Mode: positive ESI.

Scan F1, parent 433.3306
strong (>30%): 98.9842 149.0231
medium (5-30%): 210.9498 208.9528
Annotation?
Ion formula probably C27H45O4+. Much of the strong signal is not assigned to this ion. Retention 90.0 min.

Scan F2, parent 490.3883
strong (>30%): 100.1120 [C6H14N+]
medium (5-30%): 195.0354 123.0796 [C8H11O+] 109.1004 [C8H13+]
weak (<5%): 297.1786 111.0237 270.0177 288.0079 323.3667 [C23H47+] 185.8288
What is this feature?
Ion formula probably C30H52NO4+. A better scan would help confirm this. (p = 0.71). Retention 89.4 min.

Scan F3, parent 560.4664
strong (>30%): 100.1121 [C6H14N+]
medium (5-30%): 311.0302 116.1008 271.3154 456.3622 311.1825 473.0871
weak (<5%): 101.8886 111.0797 [C7H11O+] 96.9922 [C4HO3+]
Identity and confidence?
Ion formula probably C35H62NO4+. (p = 0.75). Retention 88.1 min.

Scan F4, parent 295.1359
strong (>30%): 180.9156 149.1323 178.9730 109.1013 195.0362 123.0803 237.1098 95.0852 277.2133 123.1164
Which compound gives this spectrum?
Small ions: 149.1323 C11H17+, 123.1164 C9H15+, 123.0803 C8H11O+, 109.1013 C8H13+, 95.0852 C7H11+. Retention 89.0 min.

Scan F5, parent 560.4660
strong (>30%): 100.1122 [C6H14N+]
medium (5-30%): 181.0820 152.1260 123.0813 [C8H11O+] 214.0603 391.6955 164.1063 [C10H14NO+] 423.3517 350.8594 262.1846
Annotation?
Ion formula probably C35H62NO4+. A better scan would help confirm this. (p = 0.81). Retention 89.2 min.

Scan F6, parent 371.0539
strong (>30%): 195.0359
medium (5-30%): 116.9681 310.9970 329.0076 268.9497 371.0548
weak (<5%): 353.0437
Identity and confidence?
Reads as metal adduct ion. (p = 0.78). Retention 89.6 min.

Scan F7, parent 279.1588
strong (>30%): 149.0231 [C8H5O3+] 137.0960 [C9H13O+] 109.1010 [C8H13+]
medium (5-30%): 95.0854 [C7H11+] 121.1013 [C9H13+] 221.1143 135.1169 [C10H15+] 201.0457 123.0806 [C8H11O+] 151.1114 [C10H15O+]
Annotation?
Likely formula C16H22O4 ([M+H]+, ion C16H23O4+). Class: Benzene and substituted derivatives. (p = 0.84). Retention 89.3 min.
Chance of each structure for C16H22O4 [M+H]+: Dibutyl phthalate, CCCCOC(=O)c1ccccc1C(=O)OCCCC 30%; Diisobutyl phthalate, CC(C)COC(=O)c1ccccc1C(=O)OCC(C)C 10%; MEHP, CCCCC(CC)COC(=O)c1ccccc1C(=O)O 5%; Octyl hydrogen phthalate, CCCCCCCCOC(=O)c1ccccc1C(=O)O 3%; something else 52%

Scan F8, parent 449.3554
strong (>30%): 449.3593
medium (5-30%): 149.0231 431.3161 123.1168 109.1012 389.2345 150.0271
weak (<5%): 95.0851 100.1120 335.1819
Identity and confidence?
Small ions: 123.1168 C9H15+, 109.1012 C8H13+, 100.1120 C6H14N+, 95.0851 C7H11+. Retention 90.1 min.

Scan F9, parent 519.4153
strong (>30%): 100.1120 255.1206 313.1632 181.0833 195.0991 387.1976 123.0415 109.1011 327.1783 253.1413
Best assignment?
Small ions: 109.1011 C8H13+, 100.1120 C6H14N+. Retention 89.3 min.

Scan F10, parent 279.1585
strong (>30%): 149.0231 [C8H5O3+] 137.0961 [C9H13O+] 123.0805 [C8H11O+] 109.1011 [C8H13+] 201.0456 121.1012 [C9H13+]
medium (5-30%): 95.0856 [C7H11+] 123.1168 [C9H15+] 261.2199 135.1166 [C10H15+]
Best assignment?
Likely formula C16H22O4 ([M+H]+, ion C16H23O4+). Class: Benzene and substituted derivatives. (p = 0.85). Retention 88.3 min.
Chance of each structure for C16H22O4 [M+H]+: Dibutyl phthalate, CCCCOC(=O)c1ccccc1C(=O)OCCCC 26%; MEHP, CCCCC(CC)COC(=O)c1ccccc1C(=O)O 9%; Diisobutyl phthalate, CC(C)COC(=O)c1ccccc1C(=O)OCC(C)C 8%; Octyl hydrogen phthalate, CCCCCCCCOC(=O)c1ccccc1C(=O)O 4%; something else 53%

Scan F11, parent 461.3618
strong (>30%): 149.0232 [C8H5O3+]
medium (5-30%): 255.1199 461.3551 389.2501 195.0979 181.0833 123.0417 387.1689 137.0577 269.1353
Annotation?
Likely formula C29H48O4 ([M+H]+, ion C29H49O4+). Class: Benzene and substituted derivatives. (p = 0.79). Retention 90.0 min.
Chance of each structure for C29H48O4 [M+H]+: 1-O-decyl 2-O-undecyl benzene-1,2-dicarboxylate, CCCCCCCCCCCOC(=O)c1ccccc1C(=O)OCCCCCCCCCC 20%; 2-henicosoxycarbonylbenzoic acid, CCCCCCCCCCCCCCCCCCCCCOC(=O)c1ccccc1C(=O)O 7%; something else 73%

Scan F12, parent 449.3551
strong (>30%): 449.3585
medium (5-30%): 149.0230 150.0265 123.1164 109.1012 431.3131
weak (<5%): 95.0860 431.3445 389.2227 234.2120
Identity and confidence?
Neutral losses: H2O to 431.3445. Small ions: 123.1164 C9H15+, 109.1012 C8H13+, 95.0860 C7H11+. Retention 88.0 min.

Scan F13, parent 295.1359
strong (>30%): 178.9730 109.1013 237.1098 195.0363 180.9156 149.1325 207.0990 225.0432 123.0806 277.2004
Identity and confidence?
Small ions: 149.1325 C11H17+, 123.0806 C8H11O+, 109.1013 C8H13+. Retention 90.0 min.

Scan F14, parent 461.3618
strong (>30%): 149.0233 [C8H5O3+]
medium (5-30%): 255.1204 389.2513 269.1360 387.1714 329.1584
weak (<5%): 123.0428 195.0994 137.0576
Best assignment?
Likely formula C29H48O4 ([M+H]+, ion C29H49O4+). Class: Benzene and substituted derivatives. (p = 0.79). Retention 88.9 min.
Chance of each structure for C29H48O4 [M+H]+: 1-O-decyl 2-O-undecyl benzene-1,2-dicarboxylate, CCCCCCCCCCCOC(=O)c1ccccc1C(=O)OCCCCCCCCCC 20%; 2-henicosoxycarbonylbenzoic acid, CCCCCCCCCCCCCCCCCCCCCOC(=O)c1ccccc1C(=O)O 7%; something else 73%

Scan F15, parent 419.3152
strong (>30%): 149.0232 [C8H5O3+]
medium (5-30%): 361.0167 360.8401 123.0417 197.0778 109.1013 [C8H13+] 123.0806 [C8H11O+] 100.1124 123.1167 [C9H15+] 359.0356
What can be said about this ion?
[M+H]+ of C26H42O4; a weak lead is Diisononyl phthalate, CC(C)CCCCCCOC(=O)c1ccccc1C(=O)OCCCCCCC(C)C or something close to it. (p = 0.55). Retention 89.0 min.
Chance of each structure for C26H42O4 [M+H]+: Diisononyl phthalate, CC(C)CCCCCCOC(=O)c1ccccc1C(=O)OCCCCCCC(C)C 49%; something else 51%

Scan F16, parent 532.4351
strong (>30%): 100.1121 [C6H14N+]
medium (5-30%): 133.0858 472.8763 277.2165 [C18H29O2+] 165.0922 403.2326 123.0805 [C8H11O+]
weak (<5%): 400.2161 123.0422 121.0756
What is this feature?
Ion formula probably C33H58NO4+. A better scan would help confirm this. (p = 0.77). Retention 89.3 min.

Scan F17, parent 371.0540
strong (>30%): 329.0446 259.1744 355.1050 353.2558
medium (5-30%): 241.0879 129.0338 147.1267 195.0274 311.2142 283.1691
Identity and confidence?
Reads as metal adduct ion. A better scan would help confirm this. (p = 0.76). Retention 88.4 min.

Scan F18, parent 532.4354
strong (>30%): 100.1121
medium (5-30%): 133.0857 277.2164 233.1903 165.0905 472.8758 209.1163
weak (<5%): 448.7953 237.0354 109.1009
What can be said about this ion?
Ranked ion formulas (unconfirmed): C33H58NO4+, score 0.82. Assuming C33H58NO4+: peaks explained: 277.2164 C18H29O2+, 233.1903 C16H25O+, 209.1163 C12H17O3+, 165.0905 C10H13O2+, 109.1009 C8H13+, 100.1121 C6H14N+. Retention 88.3 min.

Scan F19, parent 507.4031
strong (>30%): 109.1013 [C8H13+] 95.0857 [C7H11+] 123.1167 [C9H15+] 123.0414 100.1120 123.0810 [C8H11O+] 97.1014 [C7H13+] 243.0183 271.0451 111.1163 [C8H15+]
Which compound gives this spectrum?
Ion formula probably C31H55O5+. (p = 0.79). Retention 88.4 min.

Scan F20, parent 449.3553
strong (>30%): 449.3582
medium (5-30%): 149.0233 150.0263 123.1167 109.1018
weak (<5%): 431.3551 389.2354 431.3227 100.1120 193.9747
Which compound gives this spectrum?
Small ions: 123.1167 C9H15+, 109.1018 C8H13+, 100.1120 C6H14N+. Retention 89.1 min.

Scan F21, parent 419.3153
strong (>30%): 149.0231 [C8H5O3+]
medium (5-30%): 361.0161 360.8404 123.0415 197.0779 271.1135 95.0850 [C7H11+] 137.0577 401.2992 100.1118
Identity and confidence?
[M+H]+ of C26H42O4; a weak lead is Diisononyl phthalate, CC(C)CCCCCCOC(=O)c1ccccc1C(=O)OCCCCCCC(C)C or something close to it. (p = 0.55). Retention 90.1 min.
Chance of each structure for C26H42O4 [M+H]+: Diisononyl phthalate, CC(C)CCCCCCOC(=O)c1ccccc1C(=O)OCCCCCCC(C)C 50%; something else 50%

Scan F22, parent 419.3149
strong (>30%): 149.0231 [C8H5O3+]
medium (5-30%): 360.8386 123.0415 361.0160 137.0572 401.3012 100.1121 109.1009 [C8H13+] 304.9257 255.1195
Best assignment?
[M+H]+ of C26H42O4; a weak lead is Diisononyl phthalate, CC(C)CCCCCCOC(=O)c1ccccc1C(=O)OCCCCCCC(C)C or something close to it. (p = 0.55). Retention 88.0 min.
Chance of each structure for C26H42O4 [M+H]+: Diisononyl phthalate, CC(C)CCCCCCOC(=O)c1ccccc1C(=O)OCCCCCCC(C)C 50%; something else 50%

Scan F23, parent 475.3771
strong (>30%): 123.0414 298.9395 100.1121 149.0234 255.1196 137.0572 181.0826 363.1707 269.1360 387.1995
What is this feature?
Ion formula probably C30H51O4+. Another ion of the same compound would help confirm this. Retention 89.2 min.

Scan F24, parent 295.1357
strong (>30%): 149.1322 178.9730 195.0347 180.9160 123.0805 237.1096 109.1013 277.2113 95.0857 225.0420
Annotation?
Small ions: 149.1322 C11H17+, 123.0805 C8H11O+, 109.1013 C8H13+, 95.0857 C7H11+. Retention 87.9 min.

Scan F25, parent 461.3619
strong (>30%): 149.0232 [C8H5O3+]
medium (5-30%): 255.1201 389.2488 461.3563 387.1728 100.1119 123.0417 181.0823 269.1369
weak (<5%): 183.0615
Best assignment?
Likely formula C29H48O4 ([M+H]+, ion C29H49O4+). Class: Benzene and substituted derivatives. (p = 0.79). Retention 87.9 min.
Chance of each structure for C29H48O4 [M+H]+: 1-O-decyl 2-O-undecyl benzene-1,2-dicarboxylate, CCCCCCCCCCCOC(=O)c1ccccc1C(=O)OCCCCCCCCCC 20%; 2-henicosoxycarbonylbenzoic acid, CCCCCCCCCCCCCCCCCCCCCOC(=O)c1ccccc1C(=O)O 7%; something else 73%

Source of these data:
Source: Mus musculus
Mass spectrometer: LTQ Orbitrap Velos Pro
Method: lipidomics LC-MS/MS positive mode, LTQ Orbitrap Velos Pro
Time: 7 days
Material: lung
Treatment: mock inoculation (PBS)
Study: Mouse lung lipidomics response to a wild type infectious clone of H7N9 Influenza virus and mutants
